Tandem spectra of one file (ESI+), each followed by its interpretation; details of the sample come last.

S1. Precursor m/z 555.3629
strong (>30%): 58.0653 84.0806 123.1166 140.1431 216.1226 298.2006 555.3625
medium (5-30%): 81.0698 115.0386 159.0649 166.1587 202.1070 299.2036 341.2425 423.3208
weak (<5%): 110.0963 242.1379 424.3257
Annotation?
Likely formula C29H50N2O8 ([M+H]+, ion C29H51N2O8+). Estimated probability 0.90. It comes off at 3.0 min.
Fragment ions: 58.0653 C3H8N+; 81.0698 C6H9+; 84.0806 C5H10N+; 110.0963 C7H12N+; 115.0386 C5H7O3+; 123.1166 C9H15+; 140.1431 C9H18N+; 159.0649 C7H11O4+; 166.1587 C11H20N+; 202.1070 C9H16NO4+; 216.1226 C10H18NO4+; 242.1379 C12H20NO4+; 298.2006 C16H28NO4+; 341.2425 C18H33N2O4+; 423.3208 C24H43N2O4+; 555.3625 precursor

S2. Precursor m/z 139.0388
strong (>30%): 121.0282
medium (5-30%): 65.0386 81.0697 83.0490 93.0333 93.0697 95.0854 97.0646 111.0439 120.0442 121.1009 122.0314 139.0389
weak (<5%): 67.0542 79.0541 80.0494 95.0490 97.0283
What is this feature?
Likely formula C7H6O3 ([M+H]+, ion C7H7O3+). Estimated probability 0.77. It comes off at 3.0 min.
Fragment ions: 65.0386 C5H5+; 83.0490 C5H7O+; 93.0333 C6H5O+; 95.0490 C6H7O+; 111.0439 C6H7O2+; 121.0282 C7H5O2+; 139.0389 precursor
Possible structures for C7H6O3 [M+H]+ (probability): 3-(furan-2-yl)prop-2-enoic acid, O=C(O)C=Cc1ccco1 0.07; 5-(2-oxopropylidene)furan-2-one, CC(=O)C=C1C=CC(=O)O1 0.05; none of these 0.88

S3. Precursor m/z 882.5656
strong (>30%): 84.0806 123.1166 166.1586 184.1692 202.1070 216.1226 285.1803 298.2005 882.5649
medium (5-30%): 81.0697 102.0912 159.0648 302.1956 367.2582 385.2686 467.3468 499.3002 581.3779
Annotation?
Fragments with one fitting formula: 166.1586 C11H20N+, 123.1166 C9H15+, 102.0912 C5H12NO+, 84.0806 C5H10N+, 81.0697 C6H9+. Commonly read as 84.0806 (lysine or pipecolate immonium), though other structures fit. No formula scored well. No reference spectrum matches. It comes off at 3.0 min.

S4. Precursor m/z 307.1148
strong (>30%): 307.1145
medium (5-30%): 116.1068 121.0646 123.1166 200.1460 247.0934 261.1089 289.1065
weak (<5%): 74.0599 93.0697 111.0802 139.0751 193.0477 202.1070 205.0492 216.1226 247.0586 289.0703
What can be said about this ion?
Tentative composition C14H20NaO6+. Estimated probability 0.76. It comes off at 3.0 min.
Fragment ions: 93.0697 C7H9+; 111.0802 C7H11O+; 121.0646 C8H9O+; 123.1166 C9H15+; 139.0751 C8H11O2+; 193.0477 C8H10NaO4+; 205.0492 C11H9O4+; 247.0934 C12H16NaO4+; 261.1089 C13H18NaO4+; 307.1145 precursor

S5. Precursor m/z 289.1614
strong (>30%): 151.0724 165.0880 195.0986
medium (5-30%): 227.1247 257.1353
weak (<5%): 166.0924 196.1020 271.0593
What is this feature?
[M+H]+ of C10H20N6O4; best candidate, uncertain: COCN(CO)c1nc(N)nc(N(COC)COC)n1. Estimated probability 0.50. It comes off at 3.0 min.
Fragment ions: 195.0986 C7H11N6O+; 227.1247 C8H15N6O2+; 257.1353 C9H17N6O3+
Possible structures for C10H20N6O4 [M+H]+ (probability): COCN(CO)c1nc(N)nc(N(COC)COC)n1 0.50; COCNc1nc(NCOC)nc(N(CO)COC)n1 0.13; none of these 0.37

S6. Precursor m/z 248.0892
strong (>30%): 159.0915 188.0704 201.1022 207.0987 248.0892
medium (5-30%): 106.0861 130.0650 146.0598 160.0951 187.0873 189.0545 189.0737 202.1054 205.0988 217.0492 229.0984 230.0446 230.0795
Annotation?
Tentative composition C11H15NNaO4+. A better scan would help confirm this. It comes off at 3.1 min.

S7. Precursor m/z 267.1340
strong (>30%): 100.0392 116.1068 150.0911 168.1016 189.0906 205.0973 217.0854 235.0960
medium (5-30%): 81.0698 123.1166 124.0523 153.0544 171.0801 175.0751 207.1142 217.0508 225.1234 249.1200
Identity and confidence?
Tentative composition C13H19N2O4+. A better scan would help confirm this. Estimated probability 0.86. It comes off at 3.1 min.
Fragment ions: 81.0698 C6H9+; 100.0392 C4H6NO2+; 116.1068 C6H14NO+; 123.1166 C9H15+; 124.0523 C7H8O2+•; 150.0911 C9H12NO+; 153.0544 C8H9O3+; 168.1016 C9H14NO2+; 171.0801 C12H11O+; 175.0751 C11H11O2+; 189.0906 C12H13O2+; 205.0973 C11H13N2O2+; 225.1234 C11H17N2O3+

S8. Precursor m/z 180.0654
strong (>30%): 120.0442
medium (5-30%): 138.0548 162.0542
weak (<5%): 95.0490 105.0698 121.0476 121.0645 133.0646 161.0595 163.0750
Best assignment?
[M+H]+ of C9H9NO3; best candidate, uncertain: N-Acetylanthranilic acid, CC(=O)Nc1ccccc1C(=O)O. Estimated probability 0.68. It comes off at 3.1 min.
Fragment ions: 120.0442 C7H6NO+; 138.0548 C7H8NO2+; 162.0542 C9H8NO2+
Possible structures for C9H9NO3 [M+H]+ (probability): N-Acetylanthranilic acid, CC(=O)Nc1ccccc1C(=O)O 0.68; 4-Acetamidobenzoic acid, CC(=O)Nc1ccc(C(=O)O)cc1 0.04; none of these 0.28

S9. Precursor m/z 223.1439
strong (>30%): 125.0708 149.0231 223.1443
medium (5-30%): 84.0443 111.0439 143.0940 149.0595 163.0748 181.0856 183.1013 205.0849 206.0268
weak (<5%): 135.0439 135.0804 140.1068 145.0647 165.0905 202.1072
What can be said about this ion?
Tentative composition C12H19N2O2+. It comes off at 3.1 min.

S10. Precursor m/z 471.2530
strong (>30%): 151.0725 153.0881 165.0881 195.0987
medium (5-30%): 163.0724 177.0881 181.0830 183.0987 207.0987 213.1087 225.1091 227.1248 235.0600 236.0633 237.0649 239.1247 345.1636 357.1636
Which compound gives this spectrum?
No formula scored well. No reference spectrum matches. It comes off at 3.1 min.

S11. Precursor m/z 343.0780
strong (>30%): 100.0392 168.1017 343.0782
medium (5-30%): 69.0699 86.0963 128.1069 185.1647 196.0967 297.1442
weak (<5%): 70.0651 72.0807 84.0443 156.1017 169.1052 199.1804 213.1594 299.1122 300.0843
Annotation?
Fragments with one fitting formula: 128.1069 C7H14NO+, 100.0392 C4H6NO2+, 86.0963 C5H12N+, 69.0699 C5H9+. Commonly read as 86.0963 (leucine or isoleucine immonium), though other structures fit. No formula scored well. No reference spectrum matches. It comes off at 3.1 min.

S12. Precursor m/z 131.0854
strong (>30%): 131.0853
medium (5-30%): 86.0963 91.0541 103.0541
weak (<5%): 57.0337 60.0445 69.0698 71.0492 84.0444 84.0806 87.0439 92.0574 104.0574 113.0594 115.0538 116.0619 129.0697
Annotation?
Precursor loses C2H4 to 103.0541. Fragments with one fitting formula: 129.0697 C10H9+, 103.0541 C8H7+, 91.0541 C7H7+. Commonly read as 91.0541 (benzyl or tropylium), though other structures fit. No formula scored well. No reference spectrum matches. It comes off at 3.1 min.

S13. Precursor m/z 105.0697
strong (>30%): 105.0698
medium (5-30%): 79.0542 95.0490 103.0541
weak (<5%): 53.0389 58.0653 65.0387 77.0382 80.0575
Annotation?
Ion formula C8H9+; adduct and structure open. It comes off at 3.1 min.

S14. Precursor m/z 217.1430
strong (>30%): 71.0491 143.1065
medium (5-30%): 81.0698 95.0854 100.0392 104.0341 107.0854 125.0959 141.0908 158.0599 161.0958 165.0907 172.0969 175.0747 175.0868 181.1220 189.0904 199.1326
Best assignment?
Likely formula C11H20O4 ([M+H]+, ion C11H21O4+). Estimated probability 0.88. It comes off at 3.1 min.
Fragment ions: 71.0491 C4H7O+; 81.0698 C6H9+; 95.0854 C7H11+; 107.0854 C8H11+; 125.0959 C8H13O+; 141.0908 C8H13O2+; 143.1065 C8H15O2+; 165.0907 C10H13O2+; 181.1220 C11H17O2+; 199.1326 C11H19O3+

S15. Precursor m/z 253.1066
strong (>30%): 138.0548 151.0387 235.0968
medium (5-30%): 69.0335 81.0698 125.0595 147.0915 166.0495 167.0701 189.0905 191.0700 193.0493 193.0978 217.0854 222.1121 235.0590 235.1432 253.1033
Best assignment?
Likely calcium adduct ion: CaC7H21N2O5+. Estimated probability 0.54. It comes off at 3.1 min.

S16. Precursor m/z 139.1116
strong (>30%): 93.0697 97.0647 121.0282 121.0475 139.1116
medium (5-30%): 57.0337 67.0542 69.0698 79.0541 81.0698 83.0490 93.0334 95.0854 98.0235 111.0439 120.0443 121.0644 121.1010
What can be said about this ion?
Likely formula C9H14O ([M+H]+, ion C9H15O+). Estimated probability 0.90. It comes off at 3.1 min.
Fragment ions: 57.0337 C3H5O+; 67.0542 C5H7+; 69.0698 C5H9+; 79.0541 C6H7+; 81.0698 C6H9+; 83.0490 C5H7O+; 93.0697 C7H9+; 95.0854 C7H11+; 97.0647 C6H9O+; 121.1010 C9H13+; 139.1116 precursor

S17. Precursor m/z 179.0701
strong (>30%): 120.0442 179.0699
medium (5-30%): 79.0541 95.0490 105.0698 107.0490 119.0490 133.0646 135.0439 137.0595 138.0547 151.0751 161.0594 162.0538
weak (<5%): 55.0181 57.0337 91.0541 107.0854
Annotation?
Likely formula C10H10O3 ([M+H]+, ion C10H11O3+). Estimated probability 0.84. It comes off at 3.1 min.
Fragment ions: 79.0541 C6H7+; 91.0541 C7H7+; 95.0490 C6H7O+; 105.0698 C8H9+; 107.0490 C7H7O+; 119.0490 C8H7O+; 133.0646 C9H9O+; 135.0439 C8H7O2+; 137.0595 C8H9O2+; 151.0751 C9H11O2+; 161.0594 C10H9O2+; 179.0699 precursor

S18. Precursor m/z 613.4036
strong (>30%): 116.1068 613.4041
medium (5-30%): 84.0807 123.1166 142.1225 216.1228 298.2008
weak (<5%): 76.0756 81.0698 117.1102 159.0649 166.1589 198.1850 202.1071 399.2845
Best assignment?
Tentative composition C32H57N2O9+. Estimated probability 0.78. It comes off at 3.2 min.
Fragment ions: 81.0698 C6H9+; 84.0807 C5H10N+; 116.1068 C6H14NO+; 123.1166 C9H15+; 142.1225 C8H16NO+; 216.1228 C10H18NO4+; 298.2008 C16H28NO4+; 613.4041 precursor

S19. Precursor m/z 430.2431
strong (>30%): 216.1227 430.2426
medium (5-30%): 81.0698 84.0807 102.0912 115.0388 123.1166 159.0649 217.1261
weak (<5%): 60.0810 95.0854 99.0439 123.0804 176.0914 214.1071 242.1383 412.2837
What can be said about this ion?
[M+H]+ of C21H35NO8, probably COC(=O)CCC(=O)OCCN1C(C)(C)CC(OC(=O)CCC(=O)OC)CC1(C)C. Estimated probability 0.77. It comes off at 3.2 min.
Fragment ions: 81.0698 C6H9+; 84.0807 C5H10N+ tetrahydropyridinium (piperidine type); 102.0912 C5H12NO+; 115.0388 C5H7O3+; 123.1166 C9H15+; 159.0649 C7H11O4+; 176.0914 C7H14NO4+; 214.1071 C10H16NO4+; 216.1227 C10H18NO4+; 430.2426 precursor
Possible structures for C21H35NO8 [M+H]+ (probability): COC(=O)CCC(=O)OCCN1C(C)(C)CC(OC(=O)CCC(=O)OC)CC1(C)C 0.77; none of these 0.23

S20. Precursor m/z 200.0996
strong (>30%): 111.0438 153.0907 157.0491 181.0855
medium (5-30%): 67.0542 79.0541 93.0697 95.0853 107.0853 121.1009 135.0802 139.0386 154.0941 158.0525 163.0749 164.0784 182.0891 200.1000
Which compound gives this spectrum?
Likely formula C10H14O4 ([M+H]+, ion C10H15O4+). What was isolated is the M+1 isotope of that ion. Estimated probability 0.92. It comes off at 3.2 min.

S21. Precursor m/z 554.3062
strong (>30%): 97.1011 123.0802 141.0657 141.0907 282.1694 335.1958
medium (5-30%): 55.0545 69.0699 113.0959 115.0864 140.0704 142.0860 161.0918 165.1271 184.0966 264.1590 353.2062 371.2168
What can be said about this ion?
Fragments with one fitting formula: 165.1271 C11H17O+, 161.0918 C6H13N2O3+, 142.0860 C7H12NO2+, 141.0907 C8H13O2+, 141.0657 C6H9N2O2+, 140.0704 C7H10NO2+, 123.0802 C8H11O+, 115.0864 C5H11N2O+, 113.0959 C7H13O+, 97.1011 C7H13+, 69.0699 C5H9+, 55.0545 C4H7+. Candidate ion formulas, none certain: C27H44N3O9+ (100% of fragment height). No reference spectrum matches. It comes off at 3.2 min.

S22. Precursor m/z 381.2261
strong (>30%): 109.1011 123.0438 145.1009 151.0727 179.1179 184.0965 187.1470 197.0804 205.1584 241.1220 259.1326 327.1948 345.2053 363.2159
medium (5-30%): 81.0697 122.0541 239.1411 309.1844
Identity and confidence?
Precursor loses H2O to 363.2159, 2 H2O to 345.2053, 3 H2O to 327.1948. Fragments with one fitting formula: 145.1009 C11H13+, 123.0438 C7H7O2+, 109.1011 C8H13+, 81.0697 C6H9+. No formula scored well. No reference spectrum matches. It comes off at 3.2 min.

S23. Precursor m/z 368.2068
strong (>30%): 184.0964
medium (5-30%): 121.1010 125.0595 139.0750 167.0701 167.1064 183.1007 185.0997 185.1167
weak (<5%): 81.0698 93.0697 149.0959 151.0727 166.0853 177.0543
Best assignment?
Tentative composition C19H30NO6+. Estimated probability 0.78. It comes off at 3.2 min.
Fragment ions: 121.1010 C9H13+; 125.0595 C7H9O2+; 139.0750 C8H11O2+; 167.0701 C9H11O3+; 167.1064 C10H15O2+; 183.1007 C10H15O3+; 184.0964 C9H14NO3+; 185.1167 C10H17O3+

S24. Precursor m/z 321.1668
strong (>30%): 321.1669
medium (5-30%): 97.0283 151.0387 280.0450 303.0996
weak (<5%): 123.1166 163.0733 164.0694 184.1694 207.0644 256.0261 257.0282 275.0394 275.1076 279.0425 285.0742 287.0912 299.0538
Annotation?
Tentative composition C16H26NaO5+. A better scan would help confirm this. It comes off at 3.2 min.

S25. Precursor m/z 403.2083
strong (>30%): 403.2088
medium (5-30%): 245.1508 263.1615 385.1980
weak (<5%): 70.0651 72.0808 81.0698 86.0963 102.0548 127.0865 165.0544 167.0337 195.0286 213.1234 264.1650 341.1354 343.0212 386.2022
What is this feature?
Precursor loses H2O to 385.1980. Candidate ion formulas, none certain: C19H27N6O4+ (83% of fragment height). Top candidate: [M+H]+ of C19H26N6O4. If C19H27N6O4+: assigned ions: 385.1980 C19H25N6O3+, 341.1354 C16H17N6O3+, 263.1615 C12H19N6O+, 245.1508 C12H17N6+, 213.1234 C10H17N2O3+, 167.0337 C8H7O4+, 165.0544 C9H9O3+, 127.0865 C6H11N2O+, 102.0548 C4H8NO2+, 86.0963 C5H12N+, 81.0698 C6H9+, 72.0808 C4H10N+, 70.0651 C4H8N+. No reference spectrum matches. It comes off at 3.2 min.

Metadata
Acquired on: Q Exactive
Method: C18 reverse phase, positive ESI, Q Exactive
Run type: pooled QC
Data set: Chemical and Genetic Fungal Diversity
Keywords: LCMS, ALTERNARIA
